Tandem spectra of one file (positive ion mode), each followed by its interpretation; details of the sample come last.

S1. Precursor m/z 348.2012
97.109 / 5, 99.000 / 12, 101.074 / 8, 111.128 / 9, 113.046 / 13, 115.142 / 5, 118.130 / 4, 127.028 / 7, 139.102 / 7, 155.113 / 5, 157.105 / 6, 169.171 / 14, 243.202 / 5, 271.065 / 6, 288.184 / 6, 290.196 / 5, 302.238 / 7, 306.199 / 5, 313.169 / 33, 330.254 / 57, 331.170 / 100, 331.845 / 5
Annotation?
Ion formula probably C16H30NO7+. This scan alone may not settle the call. Observed at 342 s.

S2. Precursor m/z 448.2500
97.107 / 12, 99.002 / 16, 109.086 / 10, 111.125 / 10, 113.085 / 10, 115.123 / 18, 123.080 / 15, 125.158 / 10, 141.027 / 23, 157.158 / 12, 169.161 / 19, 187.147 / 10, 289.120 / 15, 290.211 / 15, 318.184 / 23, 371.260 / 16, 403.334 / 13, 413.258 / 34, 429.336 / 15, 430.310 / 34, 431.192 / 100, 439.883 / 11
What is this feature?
Low-mass fragments fit 123.080 C8H11O+, 115.123 C6H15N2+. Observed at 540 s.

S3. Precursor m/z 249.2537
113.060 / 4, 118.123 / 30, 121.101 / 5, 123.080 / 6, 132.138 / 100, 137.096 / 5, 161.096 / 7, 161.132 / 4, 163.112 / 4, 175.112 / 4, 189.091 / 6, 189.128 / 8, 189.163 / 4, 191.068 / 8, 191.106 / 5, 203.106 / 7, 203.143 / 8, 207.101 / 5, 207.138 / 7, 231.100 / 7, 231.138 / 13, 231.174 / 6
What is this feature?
Low-mass fragments fit 132.138 C7H18NO+, 118.123 C6H16NO+. Observed at 751 s.

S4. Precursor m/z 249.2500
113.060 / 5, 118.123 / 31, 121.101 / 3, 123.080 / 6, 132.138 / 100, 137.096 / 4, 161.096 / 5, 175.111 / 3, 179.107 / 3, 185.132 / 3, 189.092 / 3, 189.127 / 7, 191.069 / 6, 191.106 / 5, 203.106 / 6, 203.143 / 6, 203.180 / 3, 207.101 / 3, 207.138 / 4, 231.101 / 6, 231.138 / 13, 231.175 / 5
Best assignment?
Unassigned. Observed at 851 s.

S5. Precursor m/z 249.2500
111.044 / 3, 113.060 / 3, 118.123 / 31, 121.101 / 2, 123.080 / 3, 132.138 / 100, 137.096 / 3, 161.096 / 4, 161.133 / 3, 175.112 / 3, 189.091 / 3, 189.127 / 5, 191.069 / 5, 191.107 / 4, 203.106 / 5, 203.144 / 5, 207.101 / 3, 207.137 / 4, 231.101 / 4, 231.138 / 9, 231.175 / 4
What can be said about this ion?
Not annotated. Observed at 1066 s.

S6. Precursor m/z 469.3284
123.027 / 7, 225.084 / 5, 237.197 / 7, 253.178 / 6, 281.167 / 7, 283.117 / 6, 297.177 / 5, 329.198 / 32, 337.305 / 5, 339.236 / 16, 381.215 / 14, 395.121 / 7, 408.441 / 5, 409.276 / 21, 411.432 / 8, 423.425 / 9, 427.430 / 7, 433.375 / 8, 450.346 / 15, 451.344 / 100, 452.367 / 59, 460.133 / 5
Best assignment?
Ion formula probably C28H46NaO4+. Another ion of the same compound would help confirm this. Much of the strong signal is not assigned to this ion. Observed at 1068 s.

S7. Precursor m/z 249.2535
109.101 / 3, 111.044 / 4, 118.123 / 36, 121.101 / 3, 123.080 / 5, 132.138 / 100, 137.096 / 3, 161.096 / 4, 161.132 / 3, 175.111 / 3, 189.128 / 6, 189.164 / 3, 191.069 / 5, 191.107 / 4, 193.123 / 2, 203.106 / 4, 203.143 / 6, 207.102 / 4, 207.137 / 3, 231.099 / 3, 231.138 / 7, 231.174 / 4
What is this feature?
Low-mass fragments fit 132.138 C7H18NO+, 118.123 C6H16NO+. Observed at 1095 s.

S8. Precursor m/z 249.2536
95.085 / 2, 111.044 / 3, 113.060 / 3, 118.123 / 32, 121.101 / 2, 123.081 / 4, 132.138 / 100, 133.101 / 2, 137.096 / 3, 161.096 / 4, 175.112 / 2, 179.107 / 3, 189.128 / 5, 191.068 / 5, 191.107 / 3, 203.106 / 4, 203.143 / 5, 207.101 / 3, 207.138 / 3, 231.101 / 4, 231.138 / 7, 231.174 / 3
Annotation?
Low-mass fragments fit 132.138 C7H18NO+, 118.123 C6H16NO+. Observed at 1167 s.

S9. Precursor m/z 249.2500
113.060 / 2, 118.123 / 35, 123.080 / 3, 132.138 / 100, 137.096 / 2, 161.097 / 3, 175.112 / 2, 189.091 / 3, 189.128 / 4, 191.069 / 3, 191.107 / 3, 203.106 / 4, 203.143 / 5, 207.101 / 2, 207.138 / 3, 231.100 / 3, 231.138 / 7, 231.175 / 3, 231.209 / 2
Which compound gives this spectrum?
Unknown. Observed at 1175 s.

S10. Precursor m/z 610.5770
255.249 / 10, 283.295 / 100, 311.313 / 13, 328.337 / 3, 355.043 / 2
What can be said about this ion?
Ion formula probably C38H76NO4+. This scan alone may not settle the call. Much of the strong signal is not assigned to this ion. Observed at 1265 s.

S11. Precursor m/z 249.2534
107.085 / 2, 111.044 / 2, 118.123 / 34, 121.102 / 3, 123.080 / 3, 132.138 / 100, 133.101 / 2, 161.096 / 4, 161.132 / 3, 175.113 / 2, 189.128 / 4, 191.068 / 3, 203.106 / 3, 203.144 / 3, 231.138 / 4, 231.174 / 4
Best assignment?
Low-mass fragments fit 132.138 C7H18NO+, 118.123 C6H16NO+. Observed at 1307 s.

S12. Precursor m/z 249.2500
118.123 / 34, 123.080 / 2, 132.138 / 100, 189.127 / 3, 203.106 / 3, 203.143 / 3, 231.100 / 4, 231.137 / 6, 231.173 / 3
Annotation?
Unknown. Observed at 1349 s.

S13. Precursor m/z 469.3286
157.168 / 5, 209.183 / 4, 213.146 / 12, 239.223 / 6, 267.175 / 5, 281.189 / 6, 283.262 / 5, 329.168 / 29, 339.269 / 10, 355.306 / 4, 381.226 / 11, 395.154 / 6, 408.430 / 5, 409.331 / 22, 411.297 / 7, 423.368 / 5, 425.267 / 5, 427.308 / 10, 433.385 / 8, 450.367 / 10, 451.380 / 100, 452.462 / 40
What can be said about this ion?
Ion formula probably C28H46NaO4+. Another ion of the same compound would help confirm this. Observed at 1351 s.

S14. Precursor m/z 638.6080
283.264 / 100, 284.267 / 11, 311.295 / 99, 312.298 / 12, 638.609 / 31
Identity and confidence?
Ion formula probably C40H80NO4+. Observed at 1366 s.
Assigned peaks: 283.264 C18H35O2+; 311.295 C20H39O2+; 638.609 C40H80NO4+ (precursor)

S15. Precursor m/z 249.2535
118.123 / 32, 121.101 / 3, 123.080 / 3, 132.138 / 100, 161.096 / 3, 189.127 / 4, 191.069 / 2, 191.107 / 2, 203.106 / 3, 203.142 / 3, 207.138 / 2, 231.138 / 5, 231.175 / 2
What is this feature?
Low-mass fragments fit 132.138 C7H18NO+, 118.123 C6H16NO+. Observed at 1414 s.

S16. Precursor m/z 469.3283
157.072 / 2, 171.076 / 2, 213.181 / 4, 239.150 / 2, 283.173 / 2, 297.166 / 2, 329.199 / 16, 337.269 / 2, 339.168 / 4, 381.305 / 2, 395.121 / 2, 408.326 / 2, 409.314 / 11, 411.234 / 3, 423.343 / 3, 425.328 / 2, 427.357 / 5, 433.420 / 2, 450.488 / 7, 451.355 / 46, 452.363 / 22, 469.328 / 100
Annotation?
Ion formula probably C28H46NaO4+. Another ion of the same compound would help confirm this. Observed at 1597 s.

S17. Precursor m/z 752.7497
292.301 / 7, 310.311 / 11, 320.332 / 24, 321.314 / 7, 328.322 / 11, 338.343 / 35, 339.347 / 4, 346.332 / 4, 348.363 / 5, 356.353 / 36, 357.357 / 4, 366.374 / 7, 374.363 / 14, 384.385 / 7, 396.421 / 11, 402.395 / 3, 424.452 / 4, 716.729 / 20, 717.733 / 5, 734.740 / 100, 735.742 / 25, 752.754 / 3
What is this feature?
Tentatively the lipid Cer 48:0;O3 (C48H97NO4, [M+H]+). Observed at 1613 s.
Assigned peaks: 292.301 C20H38N+; 310.311 C20H40NO+; 320.332 C22H42N+; 328.322 C20H42NO2+; 338.343 C22H44NO+; 346.332 C20H44NO3+; 348.363 C24H46N+; 356.353 C22H46NO2+; 366.374 C24H48NO+; 374.363 C22H48NO3+; 384.385 C24H50NO2+; 396.421 C26H54NO+; 716.729 C48H94NO2+ (loss of 2 H2O); 734.740 C48H96NO3+ (loss of H2O); 752.754 C48H98NO4+ (precursor)

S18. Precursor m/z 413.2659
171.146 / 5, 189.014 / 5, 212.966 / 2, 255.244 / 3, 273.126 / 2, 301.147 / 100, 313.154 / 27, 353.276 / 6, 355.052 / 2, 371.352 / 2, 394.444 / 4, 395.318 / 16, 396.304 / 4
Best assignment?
Ion formula probably C24H38NaO4+. This scan alone may not settle the call. Much of the strong signal is not assigned to this ion. Observed at 1653 s.

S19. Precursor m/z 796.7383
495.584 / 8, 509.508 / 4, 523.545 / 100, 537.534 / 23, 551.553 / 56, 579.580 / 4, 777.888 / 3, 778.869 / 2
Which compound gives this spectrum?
Ion formula probably C49H98NO6+. Observed at 1667 s.
Assigned peaks: 523.545 C35H71O2+

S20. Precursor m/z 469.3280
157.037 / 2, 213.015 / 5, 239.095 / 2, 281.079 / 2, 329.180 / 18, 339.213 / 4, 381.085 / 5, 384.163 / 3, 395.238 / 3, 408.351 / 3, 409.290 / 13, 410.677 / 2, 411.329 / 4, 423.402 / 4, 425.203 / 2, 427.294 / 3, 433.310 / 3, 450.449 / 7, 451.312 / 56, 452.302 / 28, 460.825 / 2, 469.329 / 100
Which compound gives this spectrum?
Ion formula probably C28H46NaO4+. This scan alone may not settle the call. Observed at 1750 s.

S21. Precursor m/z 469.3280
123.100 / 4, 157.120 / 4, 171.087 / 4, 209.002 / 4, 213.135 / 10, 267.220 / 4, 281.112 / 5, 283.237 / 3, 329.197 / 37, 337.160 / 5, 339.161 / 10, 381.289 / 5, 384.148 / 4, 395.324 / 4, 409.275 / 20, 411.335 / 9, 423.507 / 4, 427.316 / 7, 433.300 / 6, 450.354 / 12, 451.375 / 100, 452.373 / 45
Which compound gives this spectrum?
Ion formula probably C28H46NaO4+. Another ion of the same compound would help confirm this. Observed at 1799 s.

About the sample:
MS platform: LTQ Velos ETD
Run type: blank
Method: LC-MS/MS lipidomics positive mode
Data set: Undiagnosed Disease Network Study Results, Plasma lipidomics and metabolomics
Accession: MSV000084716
